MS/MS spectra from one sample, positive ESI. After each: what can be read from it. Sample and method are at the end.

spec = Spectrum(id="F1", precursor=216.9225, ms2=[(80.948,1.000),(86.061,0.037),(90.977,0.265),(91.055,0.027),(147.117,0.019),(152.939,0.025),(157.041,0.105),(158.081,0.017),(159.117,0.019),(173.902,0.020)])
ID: Reads as salt cluster ion (C2H2O4ClNa4+). Estimated probability 0.97. It comes off at 12.9 min.

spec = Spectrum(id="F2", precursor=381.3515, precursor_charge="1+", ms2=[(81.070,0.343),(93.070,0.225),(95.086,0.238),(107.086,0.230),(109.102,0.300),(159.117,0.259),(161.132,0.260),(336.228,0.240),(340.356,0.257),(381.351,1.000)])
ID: Composition C28H45+; not identified further. Class: Steroids and steroid derivatives. Estimated probability 0.99. It comes off at 12.9 min.
Peak formulas, by exact mass: 381.351 = precursor | 161.132 = C12H17+ | 159.117 = C12H15+ | 109.102 = C8H13+ | 107.086 = C8H11+ | 95.086 = C7H11+ | 93.070 = C7H9+ | 81.070 = C6H9+
Ranked candidates for C28H46O [M+H-H2O]+: 24-Methylenecholesterol, C=C(CCC(C)C1CCC2C3CC=C4CC(O)CCC4(C)C3CCC12C)C(C)C: 0.12 | other: 0.88

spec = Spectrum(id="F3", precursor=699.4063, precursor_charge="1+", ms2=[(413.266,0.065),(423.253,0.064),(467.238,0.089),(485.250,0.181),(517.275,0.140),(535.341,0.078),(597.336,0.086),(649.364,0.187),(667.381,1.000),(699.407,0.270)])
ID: C38H60NaO10+; most likely C38H60O10 as [M+Na]+. No structure assigned. Estimated probability 0.80. It comes off at 12.9 min.
Peak formulas, by exact mass: 699.407 = precursor | 667.381 = C37H56NaO9+ (CH4O lost) | 535.341 = C32H48NaO5+ | 423.253 = C25H36NaO4+ | 413.266 = C24H38NaO4+

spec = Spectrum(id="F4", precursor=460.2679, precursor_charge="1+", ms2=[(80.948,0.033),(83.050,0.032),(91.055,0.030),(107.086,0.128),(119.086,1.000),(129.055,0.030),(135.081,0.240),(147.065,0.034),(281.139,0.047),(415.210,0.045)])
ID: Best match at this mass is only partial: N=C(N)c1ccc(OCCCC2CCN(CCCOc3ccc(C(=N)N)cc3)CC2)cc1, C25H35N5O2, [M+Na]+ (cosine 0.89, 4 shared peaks). Tentative formulas, best first: C26H38NO6+, score 0.18. Small ions: 135.081 C9H11O+, 119.086 C9H11+, 107.086 C8H11+. It comes off at 13.0 min.

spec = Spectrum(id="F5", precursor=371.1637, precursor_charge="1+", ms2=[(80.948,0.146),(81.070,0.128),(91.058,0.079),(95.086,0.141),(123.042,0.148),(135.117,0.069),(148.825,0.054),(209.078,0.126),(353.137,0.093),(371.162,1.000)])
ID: Likely siloxane background ion. A better scan would help confirm this. Estimated probability 0.93. It comes off at 13.1 min.

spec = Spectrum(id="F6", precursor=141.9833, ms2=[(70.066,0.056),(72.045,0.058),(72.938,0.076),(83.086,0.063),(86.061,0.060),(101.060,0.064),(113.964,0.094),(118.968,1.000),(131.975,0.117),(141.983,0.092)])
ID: Reads as chromium adduct ion (CrC2H6N2O2+). Estimated probability 0.60. It comes off at 13.1 min.

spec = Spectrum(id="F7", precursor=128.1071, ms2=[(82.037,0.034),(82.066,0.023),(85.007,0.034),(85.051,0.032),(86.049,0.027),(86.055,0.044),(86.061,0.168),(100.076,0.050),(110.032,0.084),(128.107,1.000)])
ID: Tentative composition C7H14NO+. Estimated probability 0.63. It comes off at 13.1 min.
Peak formulas, by exact mass: 128.107 = precursor | 100.076 = C5H10NO+ (C2H4 lost) | 86.061 = C4H8NO+ (C3H6 lost) | 82.066 = C5H8N+ (C2H6O lost)

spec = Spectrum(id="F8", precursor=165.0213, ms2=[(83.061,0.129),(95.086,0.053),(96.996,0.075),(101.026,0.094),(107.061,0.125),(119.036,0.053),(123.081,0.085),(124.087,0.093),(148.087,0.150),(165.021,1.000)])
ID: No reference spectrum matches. No confident formula. It comes off at 13.1 min.

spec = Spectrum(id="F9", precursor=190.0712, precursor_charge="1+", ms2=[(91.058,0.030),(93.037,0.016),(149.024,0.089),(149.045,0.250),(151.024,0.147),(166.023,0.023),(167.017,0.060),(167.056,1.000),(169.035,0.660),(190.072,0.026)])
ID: Likely siloxane background ion. Estimated probability 0.95. It comes off at 13.2 min.

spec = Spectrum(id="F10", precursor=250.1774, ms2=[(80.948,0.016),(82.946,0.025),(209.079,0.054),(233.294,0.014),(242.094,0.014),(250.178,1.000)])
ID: Composition C13H25NNaO2+; not identified further. Another ion of the same compound would help confirm this. It comes off at 13.5 min.

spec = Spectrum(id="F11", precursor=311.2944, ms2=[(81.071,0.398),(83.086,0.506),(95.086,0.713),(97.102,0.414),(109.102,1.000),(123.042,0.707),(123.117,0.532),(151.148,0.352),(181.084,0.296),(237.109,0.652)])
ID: C20H39O2+; most likely C20H38O2 as [M+H]+. No structure assigned. Estimated probability 0.76. It comes off at 13.5 min.
Peak formulas, by exact mass: 151.148 = C11H19+ | 123.117 = C9H15+ | 109.102 = C8H13+ | 97.102 = C7H13+ | 95.086 = C7H11+ | 83.086 = C6H11+ | 81.071 = C6H9+

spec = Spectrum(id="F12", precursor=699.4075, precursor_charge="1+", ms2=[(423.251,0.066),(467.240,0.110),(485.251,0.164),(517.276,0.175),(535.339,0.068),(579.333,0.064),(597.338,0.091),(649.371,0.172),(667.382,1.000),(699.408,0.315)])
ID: C38H60NaO10+; most likely C38H60O10 as [M+Na]+. No structure assigned. Estimated probability 0.80. It comes off at 13.6 min.
Peak formulas, by exact mass: 699.408 = precursor | 667.382 = C37H56NaO9+ (CH4O lost) | 579.333 = C35H47O7+ | 485.251 = C26H38NaO7+ | 467.240 = C26H36NaO6+ | 423.251 = C25H36NaO4+

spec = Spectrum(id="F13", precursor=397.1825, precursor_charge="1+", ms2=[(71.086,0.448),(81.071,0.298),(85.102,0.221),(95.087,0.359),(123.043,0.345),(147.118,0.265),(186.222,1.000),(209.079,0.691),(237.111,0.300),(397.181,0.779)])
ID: Tentative composition C18H30NaO8+. This spectrum alone may not be enough to confirm it. Estimated probability 0.61. It comes off at 13.8 min.
Peak formulas, by exact mass: 397.181 = precursor | 237.111 = C11H18NaO4+ | 209.079 = C9H14NaO4+ | 147.118 = C11H15+ | 123.043 = C5H8NaO2+ | 95.087 = C7H11+ | 85.102 = C6H13+ | 81.071 = C6H9+ | 71.086 = C5H11+

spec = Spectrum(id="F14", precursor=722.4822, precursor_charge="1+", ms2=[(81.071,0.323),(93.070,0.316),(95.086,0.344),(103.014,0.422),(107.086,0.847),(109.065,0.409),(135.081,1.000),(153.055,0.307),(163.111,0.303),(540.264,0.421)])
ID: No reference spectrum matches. No confident formula. Small ions: 153.055 C8H9O3+, 135.081 C9H11O+, 109.065 C7H9O+, 107.086 C8H11+, 93.070 C7H9+. It comes off at 13.9 min.

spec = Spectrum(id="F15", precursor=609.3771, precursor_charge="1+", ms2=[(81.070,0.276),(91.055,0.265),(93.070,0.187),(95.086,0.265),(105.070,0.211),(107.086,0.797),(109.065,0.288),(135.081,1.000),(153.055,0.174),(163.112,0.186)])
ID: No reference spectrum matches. Tentative formulas, best first: C37H53O7+, score 0.38. Small ions: 153.055 C8H9O3+, 135.081 C9H11O+, 109.065 C7H9O+, 107.086 C8H11+, 105.070 C8H9+, 95.086 C7H11+, 93.070 C7H9+, 91.055 C7H7+, 81.070 C6H9+. Possible markers: 91.055 (benzyl or tropylium). It comes off at 14.0 min.

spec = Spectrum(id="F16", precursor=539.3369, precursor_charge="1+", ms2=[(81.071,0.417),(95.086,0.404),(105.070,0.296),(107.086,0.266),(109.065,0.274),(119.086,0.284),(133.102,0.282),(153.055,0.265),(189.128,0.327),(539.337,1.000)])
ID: Tentative composition C33H47O6+. A better scan would help confirm this. Estimated probability 0.77. It comes off at 14.1 min.
Peak formulas, by exact mass: 539.337 = precursor | 189.128 = C13H17O+ | 153.055 = C8H9O3+ | 133.102 = C10H13+ | 119.086 = C9H11+ | 109.065 = C7H9O+ | 107.086 = C8H11+ | 105.070 = C8H9+ | 95.086 = C7H11+ | 81.071 = C6H9+

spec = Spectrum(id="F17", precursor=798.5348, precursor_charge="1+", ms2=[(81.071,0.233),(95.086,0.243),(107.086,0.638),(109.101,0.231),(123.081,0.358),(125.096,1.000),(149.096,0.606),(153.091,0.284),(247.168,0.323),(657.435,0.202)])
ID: Tentatively CCC(=O)OC1(CO)OC(C2CC(C)C(C3(C)CCC(C4(C)CC(C)C5(OC(CC6CCC(C)C(C(C)C(=O)O)O6)CC(OC)C5C)O4)O3)O2)C(C)CC1C or a related isomer (C43H72O12, [M+NH4]+). Estimated probability 0.51. It comes off at 14.2 min.
Peak formulas, by exact mass: 153.091 = C9H13O2+ | 149.096 = C10H13O+ | 125.096 = C8H13O+ | 123.081 = C8H11O+ | 109.101 = C8H13+ | 107.086 = C8H11+ | 95.086 = C7H11+ | 81.071 = C6H9+

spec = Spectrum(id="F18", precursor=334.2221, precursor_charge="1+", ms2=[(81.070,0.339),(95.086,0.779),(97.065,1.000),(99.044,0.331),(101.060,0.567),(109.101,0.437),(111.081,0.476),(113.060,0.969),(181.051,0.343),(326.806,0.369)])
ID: Tentative composition C16H32NO6+. Estimated probability 0.83. It comes off at 14.2 min.
Peak formulas, by exact mass: 113.060 = C6H9O2+ | 111.081 = C7H11O+ | 109.101 = C8H13+ | 101.060 = C5H9O2+ | 99.044 = C5H7O2+ | 97.065 = C6H9O+ | 95.086 = C7H11+ | 81.070 = C6H9+

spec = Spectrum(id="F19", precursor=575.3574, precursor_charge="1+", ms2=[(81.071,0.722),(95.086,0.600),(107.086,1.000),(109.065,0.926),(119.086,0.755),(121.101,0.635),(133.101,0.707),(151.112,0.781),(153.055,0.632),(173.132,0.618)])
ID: C33H51O8+; most likely C33H50O8 as [M+H]+. No structure assigned. Estimated probability 0.74. It comes off at 14.2 min.
Peak formulas, by exact mass: 173.132 = C13H17+ | 153.055 = C8H9O3+ | 151.112 = C10H15O+ | 133.101 = C10H13+ | 121.101 = C9H13+ | 119.086 = C9H11+ | 109.065 = C7H9O+ | 107.086 = C8H11+ | 95.086 = C7H11+ | 81.071 = C6H9+

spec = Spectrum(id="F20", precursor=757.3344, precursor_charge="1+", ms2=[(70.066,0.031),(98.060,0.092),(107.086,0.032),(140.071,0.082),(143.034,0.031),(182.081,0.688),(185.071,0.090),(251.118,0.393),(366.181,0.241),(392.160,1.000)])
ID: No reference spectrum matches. No confident formula. Small ions: 140.071 C7H10NO2+, 98.060 C5H8NO+. It comes off at 14.3 min.

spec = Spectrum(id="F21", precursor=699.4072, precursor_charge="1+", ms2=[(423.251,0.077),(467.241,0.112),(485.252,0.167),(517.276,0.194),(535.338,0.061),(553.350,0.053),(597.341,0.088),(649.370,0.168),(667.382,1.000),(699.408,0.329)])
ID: C38H60NaO10+; most likely C38H60O10 as [M+Na]+. No structure assigned. Estimated probability 0.80. It comes off at 14.4 min.
Peak formulas, by exact mass: 699.408 = precursor | 667.382 = C37H56NaO9+ (CH4O lost) | 597.341 = C33H50NaO8+ | 553.350 = C32H50NaO6+ | 485.252 = C26H38NaO7+ | 467.241 = C26H36NaO6+ | 423.251 = C25H36NaO4+

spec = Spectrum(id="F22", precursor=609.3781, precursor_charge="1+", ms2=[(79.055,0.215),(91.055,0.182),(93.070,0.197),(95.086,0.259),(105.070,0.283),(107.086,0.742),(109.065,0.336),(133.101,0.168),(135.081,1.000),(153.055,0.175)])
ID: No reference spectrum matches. Tentative formulas, best first: C37H53O7+, score 0.86. If right, neutral C37H52O7, [M+H]+. Under C37H53O7+: main product ions: 153.055 C8H9O3+, 135.081 C9H11O+, 133.101 C10H13+, 109.065 C7H9O+, 107.086 C8H11+, 105.070 C8H9+, 95.086 C7H11+, 93.070 C7H9+, 91.055 C7H7+, 79.055 C6H7+. It comes off at 14.5 min.

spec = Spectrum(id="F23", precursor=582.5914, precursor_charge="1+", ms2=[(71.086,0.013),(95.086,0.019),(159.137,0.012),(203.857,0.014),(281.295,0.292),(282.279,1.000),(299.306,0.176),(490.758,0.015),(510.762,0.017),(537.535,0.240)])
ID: Tentatively N-[2-(hexadecanoylamino)ethyl]octadecanamide, CCCCCCCCCCCCCCCCCC(=O)NCCNC(=O)CCCCCCCCCCCCCCC or a related isomer (C36H72N2O2, [M+NH4]+). Estimated probability 0.65. It comes off at 14.5 min.
Peak formulas, by exact mass: 299.306 = C18H39N2O+ | 282.279 = C18H36NO+ | 281.295 = C18H37N2+
Ranked candidates for C36H72N2O2 [M+NH4]+: N-[2-(hexadecanoylamino)ethyl]octadecanamide, CCCCCCCCCCCCCCCCCC(=O)NCCNC(=O)CCCCCCCCCCCCCCC: 0.65 | other: 0.35

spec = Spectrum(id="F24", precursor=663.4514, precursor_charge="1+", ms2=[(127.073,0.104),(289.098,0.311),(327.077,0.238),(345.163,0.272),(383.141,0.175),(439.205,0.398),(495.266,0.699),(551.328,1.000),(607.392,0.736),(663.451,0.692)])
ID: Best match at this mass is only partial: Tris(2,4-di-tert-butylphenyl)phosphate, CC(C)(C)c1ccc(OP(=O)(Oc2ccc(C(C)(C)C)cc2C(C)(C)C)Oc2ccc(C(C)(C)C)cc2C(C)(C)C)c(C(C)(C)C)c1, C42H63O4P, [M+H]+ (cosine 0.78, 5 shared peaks). No confident formula. Mass differences fit C4H8 to 607.392. It comes off at 14.6 min.

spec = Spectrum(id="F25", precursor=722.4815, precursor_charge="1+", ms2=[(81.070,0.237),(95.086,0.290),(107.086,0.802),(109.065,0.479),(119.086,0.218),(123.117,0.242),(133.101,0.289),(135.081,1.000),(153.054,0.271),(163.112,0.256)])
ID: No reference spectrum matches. Tentative formulas, best first: C40H68NO10+, score 0.28. Small ions: 163.112 C11H15O+, 135.081 C9H11O+, 133.101 C10H13+, 123.117 C9H15+, 119.086 C9H11+, 109.065 C7H9O+, 107.086 C8H11+, 95.086 C7H11+, 81.070 C6H9+. It comes off at 14.8 min.

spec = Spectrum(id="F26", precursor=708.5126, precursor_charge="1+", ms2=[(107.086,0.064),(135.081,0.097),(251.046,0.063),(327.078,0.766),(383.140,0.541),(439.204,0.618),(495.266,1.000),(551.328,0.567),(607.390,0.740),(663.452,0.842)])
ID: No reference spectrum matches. No confident formula. Small ions: 135.081 C9H11O+, 107.086 C8H11+. It comes off at 15.0 min.

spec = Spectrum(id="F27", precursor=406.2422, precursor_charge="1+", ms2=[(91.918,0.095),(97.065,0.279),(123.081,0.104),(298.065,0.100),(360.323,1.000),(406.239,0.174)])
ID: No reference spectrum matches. No confident formula. Small ions: 123.081 C8H11O+, 97.065 C6H9O+. It comes off at 15.1 min.

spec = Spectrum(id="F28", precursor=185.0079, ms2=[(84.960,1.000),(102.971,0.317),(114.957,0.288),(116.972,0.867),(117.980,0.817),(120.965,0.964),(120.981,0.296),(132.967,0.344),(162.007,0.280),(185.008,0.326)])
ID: Likely inorganic or metal-containing ion. Estimated probability 0.80. It comes off at 15.5 min.

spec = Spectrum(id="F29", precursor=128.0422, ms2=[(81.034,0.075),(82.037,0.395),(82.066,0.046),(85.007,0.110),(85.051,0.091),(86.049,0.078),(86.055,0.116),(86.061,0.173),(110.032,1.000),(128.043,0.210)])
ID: Composition C6H7O3+; not identified further. What was isolated is the M+1 isotope of that ion. It comes off at 15.7 min.

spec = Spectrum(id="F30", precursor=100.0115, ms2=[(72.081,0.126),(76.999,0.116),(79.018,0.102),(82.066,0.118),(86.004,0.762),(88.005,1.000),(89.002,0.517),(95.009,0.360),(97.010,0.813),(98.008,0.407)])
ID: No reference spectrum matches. No confident formula. It comes off at 15.7 min.

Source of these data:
Mass spectrometer: Q Exactive
Study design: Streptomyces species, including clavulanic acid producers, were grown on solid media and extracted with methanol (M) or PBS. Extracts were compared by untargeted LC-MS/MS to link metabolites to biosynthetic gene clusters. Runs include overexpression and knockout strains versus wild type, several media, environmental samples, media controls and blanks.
Sample: run type: blank
Project: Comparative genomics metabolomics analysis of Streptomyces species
